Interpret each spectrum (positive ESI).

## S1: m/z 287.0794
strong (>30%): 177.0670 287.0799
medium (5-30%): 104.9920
Best ion formula, uncertain: C9H21O6P2+. Elutes at 5194 s.
Possible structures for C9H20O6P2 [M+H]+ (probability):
CCC1(COP(C)(=O)OC)COP(C)(=O)OC1, p=0.29
not listed, p=0.71
Fragment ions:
177.0670 C7H14O3P+
287.0799 C9H21O6P2+ precursor

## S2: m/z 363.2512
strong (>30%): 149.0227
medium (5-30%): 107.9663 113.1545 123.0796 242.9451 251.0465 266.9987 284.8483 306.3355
[M+H]+ of C22H34O4; a weak lead is Diheptyl phthalate, CCCCCCCOC(=O)c1ccccc1C(=O)OCCCCCCC or something close to it. Class: Benzene and substituted derivatives. Elutes at 5197 s.
Possible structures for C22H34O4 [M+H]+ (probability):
Diheptyl phthalate, CCCCCCCOC(=O)c1ccccc1C(=O)OCCCCCCC, p=0.30
Diisoheptyl phthalate, CC(C)CCCCOC(=O)c1ccccc1C(=O)OCCCCC(C)C, p=0.06
not listed, p=0.64
Fragment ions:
123.0796 C8H11O+
149.0227 C8H5O3+

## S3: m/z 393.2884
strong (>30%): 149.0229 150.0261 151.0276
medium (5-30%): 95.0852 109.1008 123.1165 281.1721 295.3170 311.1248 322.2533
Fragments with one fitting formula: 123.1165 C9H15+, 109.1008 C8H13+, 95.0852 C7H11+. No confident formula. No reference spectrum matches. Elutes at 5201 s.

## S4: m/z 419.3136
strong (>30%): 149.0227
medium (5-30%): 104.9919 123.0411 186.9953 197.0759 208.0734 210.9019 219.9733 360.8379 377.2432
Best ion formula, uncertain: C26H43O4+. Class: Benzene and substituted derivatives. Elutes at 5208 s.
Possible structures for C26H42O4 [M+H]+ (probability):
Octyl decyl phthalate, CCCCCCCCCCOC(=O)c1ccccc1C(=O)OCCCCCCCC, p=0.09
Diisononyl phthalate, CC(C)CCCCCCOC(=O)c1ccccc1C(=O)OCCCCCCC(C)C, p=0.04
not listed, p=0.87
Fragment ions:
149.0227 C8H5O3+

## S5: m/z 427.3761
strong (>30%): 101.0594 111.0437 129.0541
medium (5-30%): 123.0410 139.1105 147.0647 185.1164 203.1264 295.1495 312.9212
Ion C26H51O4+, likely [M+H]+ of C26H50O4; structure open. Class: Fatty Acyls. Elutes at 5209 s.
Possible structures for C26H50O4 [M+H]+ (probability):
bis(8-methylnonyl) hexanedioate, CC(C)CCCCCCCOC(=O)CCCCC(=O)OCCCCCCCC(C)C, p=0.21
didecyl hexanedioate, CCCCCCCCCCOC(=O)CCCCC(=O)OCCCCCCCCCC, p=0.08
bis(5-methyl-2-propan-2-ylhexyl) hexanedioate, CC(C)CCC(COC(=O)CCCCC(=O)OCC(CCC(C)C)C(C)C)C(C)C, p=0.03
not listed, p=0.68
Fragment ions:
101.0594 C5H9O2+
111.0437 C6H7O2+
129.0541 C6H9O3+
139.1105 C9H15O+
147.0647 C6H11O4+
185.1164 C10H17O3+
203.1264 C10H19O4+

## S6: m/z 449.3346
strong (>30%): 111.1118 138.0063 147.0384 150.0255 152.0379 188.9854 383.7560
Best ion formula, uncertain: C26H45N2O4+. A better scan would help confirm this. Elutes at 5214 s.

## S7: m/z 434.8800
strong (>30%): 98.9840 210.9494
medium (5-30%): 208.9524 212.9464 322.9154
Reads as inorganic or metal-containing ion. Elutes at 5219 s.

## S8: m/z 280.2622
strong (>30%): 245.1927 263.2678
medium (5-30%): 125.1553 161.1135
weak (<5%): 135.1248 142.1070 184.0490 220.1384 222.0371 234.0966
Composition C18H34NO+; not identified further. A better scan would help confirm this. Much of the strong signal is not assigned to this ion. Elutes at 5233 s.

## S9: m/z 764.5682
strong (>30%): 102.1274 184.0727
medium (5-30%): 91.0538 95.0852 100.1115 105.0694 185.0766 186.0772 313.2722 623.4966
Fragments with one fitting formula: 105.0694 C8H9+, 102.1274 C6H16N+, 100.1115 C6H14N+, 95.0852 C7H11+, 91.0538 C7H7+. No confident formula. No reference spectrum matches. Elutes at 5235 s.

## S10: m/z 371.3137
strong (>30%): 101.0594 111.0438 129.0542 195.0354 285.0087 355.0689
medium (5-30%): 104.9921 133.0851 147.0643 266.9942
Ion C22H43O4+, likely [M+H]+ of C22H42O4; structure open. Elutes at 5236 s.

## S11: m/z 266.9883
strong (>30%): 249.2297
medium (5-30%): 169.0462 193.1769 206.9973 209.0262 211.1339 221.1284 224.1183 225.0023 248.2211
Reads as inorganic or metal-containing ion. A better scan would help confirm this. Elutes at 5242 s.

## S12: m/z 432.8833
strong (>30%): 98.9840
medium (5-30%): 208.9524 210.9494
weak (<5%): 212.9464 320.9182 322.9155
Reads as inorganic or metal-containing ion. Elutes at 5242 s.

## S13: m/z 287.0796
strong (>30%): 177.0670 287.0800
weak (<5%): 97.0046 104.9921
Best ion formula, uncertain: C9H21O6P2+. Elutes at 5259 s.
Possible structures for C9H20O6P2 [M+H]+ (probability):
CCC1(COP(C)(=O)OC)COP(C)(=O)OC1, p=0.29
not listed, p=0.71
Fragment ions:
97.0046 CH6O3P+
177.0670 C7H14O3P+
287.0800 C9H21O6P2+ precursor

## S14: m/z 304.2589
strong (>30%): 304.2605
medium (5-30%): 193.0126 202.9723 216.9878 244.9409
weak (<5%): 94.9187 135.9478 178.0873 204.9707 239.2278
Composition C18H35NNaO+; not identified further. This ion alone may not settle the call. Elutes at 5268 s.

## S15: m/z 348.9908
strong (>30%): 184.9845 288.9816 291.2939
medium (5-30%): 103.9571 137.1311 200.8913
Reads as inorganic or metal-containing ion. Elutes at 5269 s.

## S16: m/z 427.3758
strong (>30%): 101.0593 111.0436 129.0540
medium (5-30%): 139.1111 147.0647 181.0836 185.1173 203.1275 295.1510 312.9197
Ion C26H51O4+, likely [M+H]+ of C26H50O4; structure open. Class: Fatty Acyls. Elutes at 5276 s.
Possible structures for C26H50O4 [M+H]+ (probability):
bis(8-methylnonyl) hexanedioate, CC(C)CCCCCCCOC(=O)CCCCC(=O)OCCCCCCCC(C)C, p=0.21
didecyl hexanedioate, CCCCCCCCCCOC(=O)CCCCC(=O)OCCCCCCCCCC, p=0.08
bis(5-methyl-2-propan-2-ylhexyl) hexanedioate, CC(C)CCC(COC(=O)CCCCC(=O)OCC(CCC(C)C)C(C)C)C(C)C, p=0.03
not listed, p=0.68
Fragment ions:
101.0593 C5H9O2+
111.0436 C6H7O2+
129.0540 C6H9O3+
139.1111 C9H15O+
147.0647 C6H11O4+
185.1173 C10H17O3+
203.1275 C10H19O4+

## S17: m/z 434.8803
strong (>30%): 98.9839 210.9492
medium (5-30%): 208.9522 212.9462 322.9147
Reads as inorganic or metal-containing ion. Elutes at 5286 s.

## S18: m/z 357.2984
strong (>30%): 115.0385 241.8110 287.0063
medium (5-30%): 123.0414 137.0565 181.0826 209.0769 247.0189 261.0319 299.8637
Ion C21H41O4+, likely [M+H]+ of C21H40O4; structure open. Elutes at 5292 s.

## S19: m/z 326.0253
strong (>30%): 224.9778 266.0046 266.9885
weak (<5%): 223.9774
Mass differences fit C2H4O2 to 266.0046. Formula candidates: C12H12N3O4S2+ (86% of fragment height). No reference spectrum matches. Elutes at 5295 s.

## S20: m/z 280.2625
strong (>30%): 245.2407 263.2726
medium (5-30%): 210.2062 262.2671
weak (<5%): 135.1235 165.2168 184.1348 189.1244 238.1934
Composition C18H34NO+; not identified further. A better scan would help confirm this. Much of the strong signal is not assigned to this ion. Elutes at 5300 s.

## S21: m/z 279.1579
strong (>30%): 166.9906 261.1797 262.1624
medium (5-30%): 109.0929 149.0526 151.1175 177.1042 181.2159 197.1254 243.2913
Composition C16H23O4+; not identified further. A better scan would help confirm this. Much of the strong signal is not assigned to this ion. Elutes at 5302 s.

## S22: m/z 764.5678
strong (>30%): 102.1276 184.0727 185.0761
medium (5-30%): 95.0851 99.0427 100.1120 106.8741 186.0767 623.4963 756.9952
Fragments with one fitting formula: 102.1276 C6H16N+, 100.1120 C6H14N+, 95.0851 C7H11+. No confident formula. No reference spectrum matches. Elutes at 5302 s.

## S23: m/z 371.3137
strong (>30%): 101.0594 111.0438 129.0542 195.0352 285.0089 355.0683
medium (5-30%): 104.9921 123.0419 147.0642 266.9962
Ion C22H43O4+, likely [M+H]+ of C22H42O4; structure open. Elutes at 5303 s.

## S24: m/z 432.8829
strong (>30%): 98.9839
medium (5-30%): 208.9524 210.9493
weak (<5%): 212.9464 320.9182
Reads as inorganic or metal-containing ion. Elutes at 5308 s.

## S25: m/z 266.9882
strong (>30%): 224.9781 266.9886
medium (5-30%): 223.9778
Reads as inorganic or metal-containing ion. Elutes at 5309 s.

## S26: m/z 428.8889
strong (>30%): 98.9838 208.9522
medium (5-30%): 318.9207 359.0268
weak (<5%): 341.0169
[M+H]+ of C9H15Cl6O4P; probably Tris(1,3-dichloro-2-propyl) phosphate, O=P(OC(CCl)CCl)(OC(CCl)CCl)OC(CCl)CCl or a near isomer. Class: Organic phosphoric acids and derivatives. Elutes at 5322 s.
Possible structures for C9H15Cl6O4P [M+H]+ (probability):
Tris(1,3-dichloro-2-propyl) phosphate, O=P(OC(CCl)CCl)(OC(CCl)CCl)OC(CCl)CCl, p=0.49
not listed, p=0.51
Fragment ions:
208.9522 C3H8Cl2O4P+

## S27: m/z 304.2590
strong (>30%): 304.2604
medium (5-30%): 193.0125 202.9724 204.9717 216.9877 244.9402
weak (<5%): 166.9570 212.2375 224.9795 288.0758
Composition C18H35NNaO+; not identified further. This ion alone may not settle the call. Elutes at 5335 s.

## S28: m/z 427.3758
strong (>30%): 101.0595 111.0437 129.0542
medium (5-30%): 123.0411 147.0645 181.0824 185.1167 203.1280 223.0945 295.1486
Ion C26H51O4+, likely [M+H]+ of C26H50O4; structure open. Class: Fatty Acyls. Elutes at 5343 s.
Possible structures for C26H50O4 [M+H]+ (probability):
bis(8-methylnonyl) hexanedioate, CC(C)CCCCCCCOC(=O)CCCCC(=O)OCCCCCCCC(C)C, p=0.21
didecyl hexanedioate, CCCCCCCCCCOC(=O)CCCCC(=O)OCCCCCCCCCC, p=0.08
bis(5-methyl-2-propan-2-ylhexyl) hexanedioate, CC(C)CCC(COC(=O)CCCCC(=O)OCC(CCC(C)C)C(C)C)C(C)C, p=0.03
not listed, p=0.68
Fragment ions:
101.0595 C5H9O2+
111.0437 C6H7O2+
129.0542 C6H9O3+
147.0645 C6H11O4+
185.1167 C10H17O3+
203.1280 C10H19O4+

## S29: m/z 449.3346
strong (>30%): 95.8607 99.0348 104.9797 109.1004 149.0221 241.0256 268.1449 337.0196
Best ion formula, uncertain: C26H45N2O4+. A better scan would help confirm this. Elutes at 5348 s.

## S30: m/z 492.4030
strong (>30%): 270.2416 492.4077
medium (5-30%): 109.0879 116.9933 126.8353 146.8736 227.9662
Formula candidates: C30H54NO4+ (55% of fragment height). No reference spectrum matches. Elutes at 5357 s.

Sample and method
Source: Mus musculus
MS platform: LTQ Orbitrap Velos
Extract: MPLEx chloroform/methanol, lipid phase
Material: brain cortex
Treatment: West Nile virus E218A mutant
Method: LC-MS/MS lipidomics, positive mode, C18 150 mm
Time: 2 days
Strain: C57BL/6J
Title: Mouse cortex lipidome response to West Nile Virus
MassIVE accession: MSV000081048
